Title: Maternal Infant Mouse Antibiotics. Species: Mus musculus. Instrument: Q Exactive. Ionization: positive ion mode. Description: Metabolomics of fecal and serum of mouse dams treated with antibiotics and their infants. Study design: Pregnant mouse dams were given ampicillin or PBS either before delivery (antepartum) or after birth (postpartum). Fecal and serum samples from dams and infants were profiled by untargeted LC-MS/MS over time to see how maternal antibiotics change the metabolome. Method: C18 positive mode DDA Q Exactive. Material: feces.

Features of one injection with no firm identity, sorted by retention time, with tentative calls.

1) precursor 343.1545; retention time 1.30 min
70.0655:4 105.0337:65[C7H5O+] 106.0370:6 148.1123:2 163.0756:100[C10H11O2+ (C10H12O3 lost)] 164.0789:11
Assignment: Tentatively Di(propylene glycol) dibenzoate, CC(COCC(C)OC(=O)c1ccccc1)OC(=O)c1ccccc1 (C20H22O5, [M+H]+). Likely class: Benzene and substituted derivatives.
Structure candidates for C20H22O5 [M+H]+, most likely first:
Di(propylene glycol) dibenzoate, CC(COCC(C)OC(=O)c1ccccc1)OC(=O)c1ccccc1: 61%
2-(2-benzoyloxypropoxy)propyl benzoate, CC(COC(=O)c1ccccc1)OCC(C)OC(=O)c1ccccc1: 11%
3-(3-benzoyloxypropoxy)propyl benzoate, O=C(OCCCOCCCOC(=O)c1ccccc1)c1ccccc1: 10%
2-(1-benzoyloxypropan-2-yloxy)propyl benzoate, CC(COC(=O)c1ccccc1)OC(C)COC(=O)c1ccccc1: 9%
none of these: 9%

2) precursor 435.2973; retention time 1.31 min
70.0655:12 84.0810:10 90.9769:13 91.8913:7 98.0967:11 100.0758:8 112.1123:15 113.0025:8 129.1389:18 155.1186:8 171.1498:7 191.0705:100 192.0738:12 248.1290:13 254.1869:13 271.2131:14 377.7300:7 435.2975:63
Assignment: Low-mass fragments fit 171.1498 C9H19N2O+, 155.1186 C8H15N2O+, 129.1389 C7H17N2+, 112.1123 C7H14N+, 100.0758 C5H10NO+, 98.0967 C6H12N+, 84.0810 C5H10N+, 70.0655 C4H8N+. Tentative formulas, best first: C23H39N4O4+ (score 0.27, explains 75%). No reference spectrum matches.

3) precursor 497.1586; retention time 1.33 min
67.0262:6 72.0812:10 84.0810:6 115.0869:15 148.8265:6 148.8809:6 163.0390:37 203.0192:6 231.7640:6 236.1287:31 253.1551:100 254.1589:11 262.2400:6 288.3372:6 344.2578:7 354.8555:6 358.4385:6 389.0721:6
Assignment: Low-mass fragments fit 115.0869 C5H11N2O+, 84.0810 C5H10N+, 72.0812 C4H10N+. Formula: undetermined. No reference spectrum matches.

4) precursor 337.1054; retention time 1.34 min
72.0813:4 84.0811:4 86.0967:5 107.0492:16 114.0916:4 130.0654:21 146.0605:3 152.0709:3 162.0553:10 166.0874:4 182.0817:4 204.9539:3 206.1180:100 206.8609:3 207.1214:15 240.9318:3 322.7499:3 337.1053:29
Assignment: Tentative composition C18H18NaO5+. Another ion of the same compound would help confirm this. Some main peaks are unassigned, so the spectrum may be mixed.

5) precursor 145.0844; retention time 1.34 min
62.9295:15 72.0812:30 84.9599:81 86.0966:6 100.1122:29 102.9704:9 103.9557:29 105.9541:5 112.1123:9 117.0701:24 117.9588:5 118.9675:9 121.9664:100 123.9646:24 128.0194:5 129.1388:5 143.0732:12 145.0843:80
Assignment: Low-mass fragments fit 72.0812 C4H10N+. Formula: undetermined. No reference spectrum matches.

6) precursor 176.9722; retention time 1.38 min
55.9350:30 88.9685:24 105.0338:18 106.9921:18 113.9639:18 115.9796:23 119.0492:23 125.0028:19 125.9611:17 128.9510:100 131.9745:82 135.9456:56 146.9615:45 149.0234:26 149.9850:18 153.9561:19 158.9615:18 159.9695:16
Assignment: Likely inorganic or metal-containing ion.

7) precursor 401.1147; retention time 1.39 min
70.0655:12[C4H8N+] 86.0966:11[C5H12N+] 88.0758:5[C4H10NO+] 99.0554:13[C4H7N2O+] 103.0212:6[C4H7OS+] 114.0376:5[C5H8NS+] 142.0865:7[C7H12NO2+] 159.0588:25[C6H11N2OS+] 175.0538:8[C6H11N2O2S+] 184.0970:11[C9H14NO3+] 201.0697:10[C8H13N2O2S+] 211.1078:8[C10H15N2O3+ (C3H11O5PS lost)] 217.1191:6[C9H17N2O4+ (C4H9O4PS lost)] 223.0292:14[C10H9NO3S+•] 286.7187:5 303.1378:100[C13H23N2O4S+ (H3PO4 lost)] 304.1418:14 328.3344:6
Assignment: Tentatively S-acetylphosphopantotheine, CC(=O)SCCNC(=O)CCNC(=O)C(O)C(C)(C)COP(=O)(O)O (C13H25N2O8PS, [M+H]+). Likely class: Carboxylic acids and derivatives.
Structure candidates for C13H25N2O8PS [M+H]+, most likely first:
S-acetylphosphopantotheine, CC(=O)SCCNC(=O)CCNC(=O)C(O)C(C)(C)COP(=O)(O)O: 64%
none of these: 36%

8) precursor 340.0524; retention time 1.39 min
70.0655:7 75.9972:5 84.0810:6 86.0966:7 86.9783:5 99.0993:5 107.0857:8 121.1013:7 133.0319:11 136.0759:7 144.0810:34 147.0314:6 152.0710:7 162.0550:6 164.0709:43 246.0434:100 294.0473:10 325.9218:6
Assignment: Precursor loses CH2O2 to 294.0473. Tentative formulas, best first: C14H15ClN3O3S+ (score 0.62, explains 82%). Top candidate: [M+H]+ of C14H14ClN3O3S. If C14H15ClN3O3S+: main product ions: 294.0473 C13H13ClN3OS+, 246.0434 C12H9ClN3O+, 164.0709 C9H10NO2+, 162.0550 C9H8NO2+, 152.0710 C8H10NO2+, 147.0314 C5H8ClN2O+, 144.0810 C10H10N+, 136.0759 C8H10NO+, 133.0319 C5H9O2S+, 121.1013 C9H13+, 107.0857 C8H11+, 84.0810 C5H10N+, 70.0655 C4H8N+. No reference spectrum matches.
